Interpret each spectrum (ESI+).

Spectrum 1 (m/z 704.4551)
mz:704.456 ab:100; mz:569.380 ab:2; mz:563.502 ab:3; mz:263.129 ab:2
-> Tentative composition C42H64NaO7+. What was isolated is the M+1 isotope of that ion. It comes off at 1216 s.

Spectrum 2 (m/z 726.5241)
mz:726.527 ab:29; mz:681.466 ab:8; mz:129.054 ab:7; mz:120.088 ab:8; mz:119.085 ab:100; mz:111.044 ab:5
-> Fragments with one fitting formula: 129.054 C6H9O3+, 119.085 C9H11+. It comes off at 1217 s.

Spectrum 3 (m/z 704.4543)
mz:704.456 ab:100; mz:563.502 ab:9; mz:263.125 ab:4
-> Tentative composition C42H64NaO7+. What was isolated is the M+1 isotope of that ion. It comes off at 1218 s.

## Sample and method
Source: Burkholderia
Acquired on: impact
Extract: ethyl acetate
Time: 24 h
Strain: Burkholderia dolosa AU0645
Medium: LB
Project: Burkholderia trimethoprim LB
Tags: Burkholderia, Trimethoprim
